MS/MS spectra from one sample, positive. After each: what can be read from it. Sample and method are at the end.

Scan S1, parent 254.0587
(75.045,7%) "C3H7O2+"
(95.050,6%) "C6H7O+"
(102.128,10%)
(116.144,63%)
(117.147,5%)
(130.066,9%) "C9H8N+"
(135.081,5%) "C9H11O+"
(141.000,12%)
(158.027,9%)
(158.060,100%) "C10H8NO+ (C2H5ClO2 lost)"
(159.064,8%)
(186.055,35%) "C11H8NO2+ (CH5ClO lost)"
(222.032,8%) "C11H9ClNO2+ (CH4O lost)"
Assignment: Tentative composition C12H13ClNO3+. Retention time: 2.0 min.

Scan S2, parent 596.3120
(59.061,50%)
(60.082,8%) "C3H10N+"
(86.097,60%) "C5H12N+"
(88.113,7%) "C5H14N+"
(91.929,4%)
(91.933,6%)
(95.099,3%)
(102.128,18%) "C6H16N+"
(104.108,68%) "C5H14NO+"
(125.000,6%)
(132.139,100%) "C7H18NO+"
(133.143,3%)
(142.987,3%)
(182.081,3%)
(182.191,12%) "C12H24N+"
(184.074,89%)
(200.190,3%)
(474.545,4%)
(494.163,4%)
(535.513,4%)
(596.319,24%) "C26H53ClNNaO8P+ (precursor)"
Assignment: Tentative composition C26H53ClNNaO8P+. This ion alone may not settle the call. Retention time: 2.1 min.

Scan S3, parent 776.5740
(59.061,20%)
(73.029,4%)
(87.045,9%) "C4H7O2+"
(88.113,20%)
(89.060,100%) "C4H9O2+"
(91.928,10%)
(91.934,18%)
(133.086,48%) "C6H13O3+"
(177.113,8%) "C8H17O4+"
(221.139,5%) "C10H21O5+"
(317.126,6%) "C14H21O8+"
(383.897,4%)
(591.357,28%) "C26H55O14+"
(591.549,4%)
(776.571,27%) "C38H82NO14+ (precursor)"
Assignment: Tentative composition C38H82NO14+. Class: Organooxygen compounds. Retention time: 3.3 min.

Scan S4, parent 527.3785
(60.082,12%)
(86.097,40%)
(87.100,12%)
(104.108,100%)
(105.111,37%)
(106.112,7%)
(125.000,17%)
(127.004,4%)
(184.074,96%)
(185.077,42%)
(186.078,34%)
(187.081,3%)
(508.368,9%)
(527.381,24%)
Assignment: By mass alone: 104.108 C5H14NO+, 86.097 C5H12N+, 60.082 C3H10N+. Ranked ion formulas (unconfirmed): C25H56N2O7P+, score 0.10. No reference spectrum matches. Retention time: 4.9 min.

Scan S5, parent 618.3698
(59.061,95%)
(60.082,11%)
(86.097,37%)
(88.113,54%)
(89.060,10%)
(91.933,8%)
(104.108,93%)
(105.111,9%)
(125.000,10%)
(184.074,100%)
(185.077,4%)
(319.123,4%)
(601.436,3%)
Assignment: By mass alone: 104.108 C5H14NO+, 89.060 C4H9O2+, 88.113 C5H14N+, 86.097 C5H12N+, 60.082 C3H10N+, 59.061 C2H7N2+. Formula: undetermined. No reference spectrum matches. Retention time: 4.0 min.

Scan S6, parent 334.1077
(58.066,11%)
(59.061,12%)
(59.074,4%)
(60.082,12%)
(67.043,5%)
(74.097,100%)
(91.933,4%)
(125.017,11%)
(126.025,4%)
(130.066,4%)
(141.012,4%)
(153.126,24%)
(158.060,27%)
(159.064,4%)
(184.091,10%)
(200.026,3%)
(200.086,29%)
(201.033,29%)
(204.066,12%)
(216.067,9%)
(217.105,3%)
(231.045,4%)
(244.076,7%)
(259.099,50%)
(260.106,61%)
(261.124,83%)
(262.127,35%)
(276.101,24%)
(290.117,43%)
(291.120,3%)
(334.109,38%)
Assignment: By mass alone: 74.097 C4H12N+, 60.082 C3H10N+, 59.061 C2H7N2+, 58.066 C3H8N+. Formula: undetermined. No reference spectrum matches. Retention time: 1.6 min.

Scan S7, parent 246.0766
(84.960,71%)
(85.029,17%) "C4H5O2+"
(102.971,10%)
(109.065,7%) "C7H9O+"
(109.102,5%)
(113.060,5%)
(115.055,5%) "C9H7+"
(121.102,7%)
(125.987,6%)
(127.112,5%)
(130.066,13%) "C9H8N+"
(142.065,28%) "C10H8N+"
(143.074,7%)
(143.997,12%)
(144.081,11%) "C10H10N+"
(146.060,6%) "C9H8NO+"
(154.065,14%) "C11H8N+ (C2H4O4 lost)"
(155.060,5%)
(158.060,4%) "C10H8NO+ (C3H4O3 lost)"
(158.097,7%) "C11H12N+ (C2O4 lost)"
(159.069,6%)
(160.076,6%) "C10H10NO+ (C3H2O3 lost)"
(162.008,5%)
(162.092,6%) "C10H12NO+ (C3O3 lost)"
(163.028,9%)
(167.107,5%)
(169.075,16%)
(170.060,18%) "C11H8NO+ (C2H4O3 lost)"
(171.092,23%)
(172.039,11%) "C10H6NO2+ (C3H6O2 lost)"
(174.092,21%) "C11H12NO+ (C2O3 lost)"
(202.087,100%) "C12H12NO2+ (CO2 lost)"
(203.090,11%)
(204.065,7%) "C11H10NO3+ (C2H2O lost)"
(215.082,32%)
(246.076,34%) "C13H12NO4+ (precursor)"
Assignment: Tentative composition C13H12NO4+. Retention time: 1.8 min.

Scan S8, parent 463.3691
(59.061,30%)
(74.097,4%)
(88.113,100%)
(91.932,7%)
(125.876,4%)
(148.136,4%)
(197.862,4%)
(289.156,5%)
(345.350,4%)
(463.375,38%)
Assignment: Ranked ion formulas (unconfirmed): C31H47N2O+, score 0.79. Top candidate: [M+H]+ of C31H46N2O. If C31H47N2O+: main product ions: 88.113 C5H14N+, 59.061 C2H7N2+. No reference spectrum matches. Retention time: 0.1 min.

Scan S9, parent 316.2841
(69.071,3%)
(70.066,19%) "C4H8N+"
(71.086,4%)
(88.076,100%) "C4H10NO+"
(91.930,10%)
(106.087,28%) "C4H12NO2+"
(255.232,35%) "C16H31O2+ (C2H7NO lost)"
(256.235,4%)
(279.280,25%)
(280.282,6%)
(316.285,36%) "C18H38NO3+ (precursor)"
Assignment: Tentatively N,N-bis(2-hydroxyethyl)tetradecanamide, CCCCCCCCCCCCCC(=O)N(CCO)CCO or a related isomer (C18H37NO3, [M+H]+). Class: Fatty Acyls. Retention time: 3.2 min.
Possible structures for C18H37NO3 [M+H]+ (probability): N,N-bis(2-hydroxyethyl)tetradecanamide, CCCCCCCCCCCCCC(=O)N(CCO)CCO, p=70%; something else, p=30%

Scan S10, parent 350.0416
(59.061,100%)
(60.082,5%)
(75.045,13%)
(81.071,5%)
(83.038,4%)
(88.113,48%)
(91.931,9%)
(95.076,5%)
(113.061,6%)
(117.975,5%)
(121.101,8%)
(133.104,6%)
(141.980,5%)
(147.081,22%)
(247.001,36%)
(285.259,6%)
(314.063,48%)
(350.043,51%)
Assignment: By mass alone: 88.113 C5H14N+, 81.071 C6H9+, 75.045 C3H7O2+, 59.061 C2H7N2+. Formula: undetermined. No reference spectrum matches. Retention time: 2.0 min.

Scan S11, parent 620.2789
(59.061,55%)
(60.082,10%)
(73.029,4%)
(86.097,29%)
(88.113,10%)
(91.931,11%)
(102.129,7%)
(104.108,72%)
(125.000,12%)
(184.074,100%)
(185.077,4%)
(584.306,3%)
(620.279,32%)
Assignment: By mass alone: 104.108 C5H14NO+, 102.129 C6H16N+, 88.113 C5H14N+, 86.097 C5H12N+, 60.082 C3H10N+, 59.061 C2H7N2+. Formula: undetermined. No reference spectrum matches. Retention time: 2.6 min.

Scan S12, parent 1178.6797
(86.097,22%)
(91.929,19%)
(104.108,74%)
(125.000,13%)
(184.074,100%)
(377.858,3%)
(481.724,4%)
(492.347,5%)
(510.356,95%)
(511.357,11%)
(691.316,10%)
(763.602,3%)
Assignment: By mass alone: 104.108 C5H14NO+, 86.097 C5H12N+. Formula: undetermined. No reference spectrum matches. Retention time: 4.4 min.

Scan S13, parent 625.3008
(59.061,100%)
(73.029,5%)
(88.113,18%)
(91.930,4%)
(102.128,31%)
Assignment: By mass alone: 102.128 C6H16N+, 88.113 C5H14N+, 59.061 C2H7N2+. Formula: undetermined. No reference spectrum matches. Retention time: 4.5 min.

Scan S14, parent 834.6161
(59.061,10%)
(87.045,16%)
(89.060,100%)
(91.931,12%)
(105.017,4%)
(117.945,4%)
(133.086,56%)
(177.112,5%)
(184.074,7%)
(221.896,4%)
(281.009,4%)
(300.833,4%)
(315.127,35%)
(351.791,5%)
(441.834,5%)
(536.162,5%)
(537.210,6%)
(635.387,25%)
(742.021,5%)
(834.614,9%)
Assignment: By mass alone: 89.060 C4H9O2+, 87.045 C4H7O2+, 59.061 C2H7N2+. Formula: undetermined. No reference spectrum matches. Retention time: 3.7 min.

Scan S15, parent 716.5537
(59.061,9%)
(71.086,4%)
(73.029,21%) "C3H5O2+"
(87.045,12%) "C4H7O2+"
(89.060,100%) "C4H9O2+"
(91.932,6%)
(103.040,13%) "C4H7O3+"
(117.092,3%)
(133.086,43%) "C6H13O3+"
(177.113,13%) "C8H17O4+"
(181.026,5%)
(261.287,3%)
(503.306,42%) "C22H47O12+"
(504.307,4%)
(670.335,4%)
(716.551,20%) "C36H78NO12+ (precursor)"
Assignment: Likely formula C36H74O12 ([M+NH4]+, ion C36H78NO12+). Retention time: 4.5 min.
Possible structures for C36H74O12 [M+NH4]+ (probability): CCCCCCCCCCCCCCOCCOCCOCCOCCOCCOCCOCCOCCOCCOCCOCCO, p=46%; something else, p=54%

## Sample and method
Source: Homo sapiens
Mass spectrometer: Q-Exactive
Preparation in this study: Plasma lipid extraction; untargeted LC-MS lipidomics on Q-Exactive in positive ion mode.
Method: positive mode LC-MS, Q-Exactive
Clinical group: normal control
Material: plasma
Title: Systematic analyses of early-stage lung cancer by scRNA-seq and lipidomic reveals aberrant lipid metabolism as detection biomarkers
